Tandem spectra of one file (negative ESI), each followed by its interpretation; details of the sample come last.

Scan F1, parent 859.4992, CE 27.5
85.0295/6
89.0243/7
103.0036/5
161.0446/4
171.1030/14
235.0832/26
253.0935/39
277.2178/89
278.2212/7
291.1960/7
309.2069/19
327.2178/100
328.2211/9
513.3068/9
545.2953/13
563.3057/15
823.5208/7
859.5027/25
Small ions: 171.1030 C9H15O3-, 89.0243 C3H5O3-, 85.0295 C4H5O2-. Formula: undetermined. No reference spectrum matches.

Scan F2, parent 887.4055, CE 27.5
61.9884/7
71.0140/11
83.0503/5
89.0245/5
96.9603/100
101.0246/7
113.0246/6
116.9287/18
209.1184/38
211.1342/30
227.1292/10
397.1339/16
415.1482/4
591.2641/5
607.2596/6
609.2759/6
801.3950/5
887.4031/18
Small ions: 113.0246 C5H5O3-, 101.0246 C4H5O3-, 89.0245 C3H5O3-, 71.0140 C3H3O2-. Formula: undetermined. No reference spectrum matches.

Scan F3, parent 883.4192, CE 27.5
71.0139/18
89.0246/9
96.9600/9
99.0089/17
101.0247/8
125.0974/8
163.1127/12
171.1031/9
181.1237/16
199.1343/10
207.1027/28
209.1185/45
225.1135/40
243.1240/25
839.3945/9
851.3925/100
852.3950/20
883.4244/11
Losses from the precursor: CH4O to 851.3925. Small ions: 171.1031 C9H15O3-, 163.1127 C11H15O-, 125.0974 C8H13O-, 101.0247 C4H5O3-, 99.0089 C4H3O3-, 89.0246 C3H5O3-, 71.0139 C3H3O2-. Formula: undetermined. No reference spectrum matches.

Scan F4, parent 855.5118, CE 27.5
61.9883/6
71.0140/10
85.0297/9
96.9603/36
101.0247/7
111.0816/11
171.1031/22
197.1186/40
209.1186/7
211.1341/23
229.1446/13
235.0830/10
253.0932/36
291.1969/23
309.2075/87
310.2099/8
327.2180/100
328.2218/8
Small ions: 171.1031 C9H15O3-, 111.0816 C7H11O-, 101.0247 C4H5O3-, 85.0297 C4H5O2-, 71.0140 C3H3O2-. Formula: undetermined. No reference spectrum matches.

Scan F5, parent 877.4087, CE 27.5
71.0139/76 C3H3O2-
72.9931/4
73.0295/100 C3H5O2-
83.0139/29 C4H3O2-
85.0296/12 C4H5O2-
89.0245/15 C3H5O3-
95.0139/3
101.0246/87 C4H5O3-
113.0247/33 C5H5O3-
119.0351/7 C4H7O4-
125.0248/5 C6H5O3-
131.0352/8 C5H7O4-
143.0353/8 C6H7O4-
149.0457/19 C5H9O5-
161.0457/28 C6H9O5-
203.0561/3
221.0666/7 C8H13O7-
421.2084/19 C19H33O10-
Ion C41H65O20-, likely [M+HCOO]- of C40H64O18; structure open. Confidence 0.71.

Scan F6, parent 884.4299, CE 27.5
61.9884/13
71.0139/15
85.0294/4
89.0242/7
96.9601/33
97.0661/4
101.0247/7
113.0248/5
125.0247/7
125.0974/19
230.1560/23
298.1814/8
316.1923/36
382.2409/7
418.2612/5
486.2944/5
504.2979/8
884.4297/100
Small ions: 125.0974 C8H13O-, 125.0247 C6H5O3-, 113.0248 C5H5O3-, 101.0247 C4H5O3-, 97.0661 C6H9O-, 89.0242 C3H5O3-, 85.0294 C4H5O2-, 71.0139 C3H3O2-. Formula: undetermined. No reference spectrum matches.

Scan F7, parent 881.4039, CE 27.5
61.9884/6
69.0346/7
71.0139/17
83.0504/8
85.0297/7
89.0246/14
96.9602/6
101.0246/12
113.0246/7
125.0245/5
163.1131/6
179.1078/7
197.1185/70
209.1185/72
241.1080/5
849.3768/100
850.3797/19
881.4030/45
Losses from the precursor: CH4O to 849.3768. Small ions: 163.1131 C11H15O-, 113.0246 C5H5O3-, 101.0246 C4H5O3-, 89.0246 C3H5O3-, 85.0297 C4H5O2-, 83.0504 C5H7O-, 71.0139 C3H3O2-, 69.0346 C4H5O-. Formula: undetermined. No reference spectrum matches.

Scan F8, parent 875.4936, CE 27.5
61.9884/9
71.0140/12 C3H3O2-
88.9881/10 C2HO4-
89.0244/7 C3H5O3-
96.0761/5
96.9604/15
116.9285/6
171.1026/10 C9H15O3-
211.1351/5 C12H19O3-
235.0819/12 C9H15O7-
253.0930/41 C9H17O8-
293.2128/100 C18H29O3-
294.2176/8
327.2180/63 C18H31O5-
529.3020/14 C27H45O10-
563.3069/14 C27H47O12-
603.4252/9
875.4916/35 C45H76ClO14- precursor
Best ion formula, uncertain: C45H76ClO14-. Confidence 0.68.

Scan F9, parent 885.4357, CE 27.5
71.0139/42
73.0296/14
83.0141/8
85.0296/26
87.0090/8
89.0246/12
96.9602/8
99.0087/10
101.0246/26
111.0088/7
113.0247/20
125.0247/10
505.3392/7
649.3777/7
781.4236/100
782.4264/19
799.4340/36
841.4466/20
Losses from the precursor: CO2 to 841.4466, C3H2O3 to 799.4340. Small ions: 125.0247 C6H5O3-, 113.0247 C5H5O3-, 111.0088 C5H3O3-, 101.0246 C4H5O3-, 99.0087 C4H3O3-, 89.0246 C3H5O3-, 87.0090 C3H3O3-, 85.0296 C4H5O2-, 83.0141 C4H3O2-, 73.0296 C3H5O2-, 71.0139 C3H3O2-. Formula: undetermined. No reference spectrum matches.

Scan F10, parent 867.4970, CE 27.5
71.0139/18 C3H3O2-
85.0295/5 C4H5O2-
87.0089/6 C3H3O3-
89.0245/16 C3H5O3-
101.0245/14 C4H5O3-
113.0245/9 C5H5O3-
119.0352/5 C4H7O4-
125.0247/8 C6H5O3-
161.0452/4 C6H9O5-
171.1028/100 C9H15O3-
172.1060/4
235.0823/6 C9H15O7-
255.2332/68 C16H31O2-
256.2374/6
379.1250/20 C15H23O11-
397.1355/39 C15H25O12-
415.1445/7
653.3751/5 C31H57O14-
Best ion formula, uncertain: C42H75O18-. Confidence 0.81.

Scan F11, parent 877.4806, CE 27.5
69.0346/6 C4H5O-
71.0139/11 C3H3O2-
85.0297/2 C4H5O2-
89.0246/11 C3H5O3-
97.0297/2 C5H5O2-
101.0247/9 C4H5O3-
113.0246/5 C5H5O3-
116.9286/2
119.0349/2 C4H7O4-
125.0245/2 C6H5O3-
125.0971/2 C8H13O-
161.0973/2 C11H13O-
179.1080/6 C11H15O2-
197.1185/32 C11H17O3-
255.2331/44 C16H31O2-
256.2368/5
397.1342/3
877.4808/100 C43H73O18- precursor
Best ion formula, uncertain: C43H73O18-. Confidence 0.59.

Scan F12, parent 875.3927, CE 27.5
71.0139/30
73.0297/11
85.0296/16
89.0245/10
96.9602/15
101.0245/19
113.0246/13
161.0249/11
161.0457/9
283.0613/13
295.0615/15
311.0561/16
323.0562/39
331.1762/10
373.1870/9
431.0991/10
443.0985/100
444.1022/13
Small ions: 161.0457 C6H9O5-, 113.0246 C5H5O3-, 101.0245 C4H5O3-, 89.0245 C3H5O3-, 85.0296 C4H5O2-, 73.0297 C3H5O2-, 71.0139 C3H3O2-. Formula: undetermined. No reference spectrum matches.

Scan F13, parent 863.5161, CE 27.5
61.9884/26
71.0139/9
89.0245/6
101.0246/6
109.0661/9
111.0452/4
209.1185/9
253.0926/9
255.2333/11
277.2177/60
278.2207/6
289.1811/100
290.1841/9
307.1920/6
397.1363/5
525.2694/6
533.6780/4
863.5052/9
Small ions: 109.0661 C7H9O-, 101.0246 C4H5O3-, 89.0245 C3H5O3-, 71.0139 C3H3O2-. Formula: undetermined. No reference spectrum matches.

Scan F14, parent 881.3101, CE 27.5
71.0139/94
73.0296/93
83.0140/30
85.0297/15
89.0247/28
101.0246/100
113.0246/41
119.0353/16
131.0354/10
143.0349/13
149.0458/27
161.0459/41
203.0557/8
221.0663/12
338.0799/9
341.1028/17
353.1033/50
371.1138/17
Small ions: 161.0459 C6H9O5-, 149.0458 C5H9O5-, 143.0349 C6H7O4-, 131.0354 C5H7O4-, 119.0353 C4H7O4-, 113.0246 C5H5O3-, 101.0246 C4H5O3-, 89.0247 C3H5O3-, 85.0297 C4H5O2-, 83.0140 C4H3O2-, 73.0296 C3H5O2-, 71.0139 C3H3O2-. Formula: undetermined. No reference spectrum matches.

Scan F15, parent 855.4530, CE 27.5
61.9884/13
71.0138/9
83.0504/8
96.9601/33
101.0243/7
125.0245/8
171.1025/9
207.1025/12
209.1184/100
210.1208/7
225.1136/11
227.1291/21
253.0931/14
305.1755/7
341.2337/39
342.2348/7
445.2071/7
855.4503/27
Small ions: 171.1025 C9H15O3-, 125.0245 C6H5O3-, 101.0243 C4H5O3-, 83.0504 C5H7O-, 71.0138 C3H3O2-. Formula: undetermined. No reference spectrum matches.

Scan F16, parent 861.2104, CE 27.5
147.0453/4
151.0038/8
178.9989/4
243.0301/5 C13H7O5-
255.0301/17
271.0250/30
272.0287/4
300.0280/67 C15H8O7-•
301.0349/26
609.1467/100 C27H29O16-
610.1499/15
Ion C39H41O22-, likely [M+HCOO]- of C38H40O20; structure open. Likely class: Flavonoids. Confidence 0.74.

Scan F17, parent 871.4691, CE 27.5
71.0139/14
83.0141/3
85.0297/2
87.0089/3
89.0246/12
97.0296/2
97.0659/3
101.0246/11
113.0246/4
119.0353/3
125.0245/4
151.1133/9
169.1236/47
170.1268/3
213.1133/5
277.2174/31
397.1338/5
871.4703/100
Small ions: 169.1236 C10H17O2-, 151.1133 C10H15O-, 125.0245 C6H5O3-, 119.0353 C4H7O4-, 113.0246 C5H5O3-, 101.0246 C4H5O3-, 97.0659 C6H9O-, 97.0296 C5H5O2-, 89.0246 C3H5O3-, 87.0089 C3H3O3-, 85.0297 C4H5O2-, 83.0141 C4H3O2-, 71.0139 C3H3O2-. Formula: undetermined. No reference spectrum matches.

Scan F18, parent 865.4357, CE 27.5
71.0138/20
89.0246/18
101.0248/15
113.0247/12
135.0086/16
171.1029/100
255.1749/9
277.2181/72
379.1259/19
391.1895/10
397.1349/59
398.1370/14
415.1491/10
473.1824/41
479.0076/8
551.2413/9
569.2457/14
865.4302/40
Small ions: 171.1029 C9H15O3-, 113.0247 C5H5O3-, 101.0248 C4H5O3-, 89.0246 C3H5O3-, 71.0138 C3H3O2-. Formula: undetermined. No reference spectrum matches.

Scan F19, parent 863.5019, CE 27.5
71.0139/18 C3H3O2-
83.0503/5 C5H7O-
85.0296/4 C4H5O2-
89.0245/14 C3H5O3-
101.0245/13 C4H5O3-
113.0246/7 C5H5O3-
119.0352/4 C4H7O4-
125.0246/6 C6H5O3-
163.1131/4 C11H15O-
209.1184/100 C12H17O3-
210.1218/6
227.1291/12 C12H19O4-
235.0825/5 C9H15O7-
255.2332/56 C16H31O2-
256.2366/4
379.1245/8 C15H23O11-
397.1353/39 C15H25O12-
415.1461/9 C15H27O13-
Best ion formula, uncertain: C43H75O17-. Confidence 0.62.

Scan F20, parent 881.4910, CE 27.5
61.9884/27
71.0139/21 C3H3O2-
89.0245/16 C3H5O3-
101.0245/13 C4H5O3-
113.0246/9 C5H5O3-
125.0247/6 C6H5O3-
195.1392/10 C12H19O2-
205.1234/9 C13H17O2-
223.1341/100 C13H19O3-
224.1377/6
235.0821/6 C9H15O7-
277.2174/58 C18H29O2-
278.2203/5
379.1243/7 C15H23O11-
397.1353/44 C15H25O12-
415.1458/9 C15H27O13-
603.2669/7 C28H43O14-
621.2772/9 C28H45O15-
Best ion formula, uncertain: C46H73O16-. Confidence 0.63.

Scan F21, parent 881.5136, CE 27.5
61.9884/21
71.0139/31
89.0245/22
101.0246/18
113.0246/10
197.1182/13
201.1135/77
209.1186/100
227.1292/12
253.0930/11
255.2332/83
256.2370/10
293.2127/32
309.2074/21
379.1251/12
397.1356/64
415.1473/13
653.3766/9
Small ions: 113.0246 C5H5O3-, 101.0246 C4H5O3-, 89.0245 C3H5O3-, 71.0139 C3H3O2-. Formula: undetermined. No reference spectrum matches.

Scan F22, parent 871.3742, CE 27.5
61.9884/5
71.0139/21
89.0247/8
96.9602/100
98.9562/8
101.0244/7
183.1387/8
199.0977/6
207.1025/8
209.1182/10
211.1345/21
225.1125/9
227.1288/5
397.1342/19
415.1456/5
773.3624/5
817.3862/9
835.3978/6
Small ions: 101.0244 C4H5O3-, 89.0247 C3H5O3-, 71.0139 C3H3O2-. Formula: undetermined. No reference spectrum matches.

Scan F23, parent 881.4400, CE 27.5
71.0139/100 C3H3O2-
73.0296/44 C3H5O2-
83.0138/14 C4H3O2-
85.0296/46 C4H5O2-
89.0246/11 C3H5O3-
95.0140/10 C5H3O2-
99.0089/10 C4H3O3-
101.0246/67 C4H5O3-
113.0247/36 C5H5O3-
125.0245/7 C6H5O3-
159.0302/10 C6H7O5-
161.0456/34 C6H9O5-
289.1654/10 C14H25O6-
373.2234/90 C19H33O7-
374.2246/8
415.2356/63 C21H35O8-
416.2373/7
421.2084/73 C19H33O10-
Best ion formula, uncertain: C41H69O20-. Confidence 0.59.

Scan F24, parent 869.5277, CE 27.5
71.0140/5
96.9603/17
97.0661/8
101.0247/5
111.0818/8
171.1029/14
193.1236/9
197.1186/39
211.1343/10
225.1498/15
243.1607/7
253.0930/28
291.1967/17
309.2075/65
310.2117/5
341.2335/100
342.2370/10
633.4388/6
Small ions: 171.1029 C9H15O3-, 111.0818 C7H11O-, 97.0661 C6H9O-, 71.0140 C3H3O2-. Formula: undetermined. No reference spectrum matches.

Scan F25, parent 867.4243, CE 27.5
71.0139/19 C3H3O2-
83.0503/6 C5H7O-
85.0296/5 C4H5O2-
87.0086/4
89.0246/15 C3H5O3-
96.9602/4
101.0245/11 C4H5O3-
113.0247/6 C5H5O3-
163.1132/5 C11H15O-
165.1286/10 C11H17O-
183.1392/50 C11H19O2-
209.1185/76 C12H17O3-
210.1225/5
227.1291/10 C12H19O4-
397.1351/6 C15H25O12-
835.3976/100 C39H63O19-
836.4009/24
867.4238/12 C40H67O20- precursor
Ion C40H67O20-, likely [M-H]- of C40H68O20; structure open. Confidence 0.79.

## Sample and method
Species named by the depositors: Rhynchosia volubilis
MS platform: Q Exactive
Data set: Reference metabolome of Rhynchosia volubilis, several tissues, redundant spectra removed
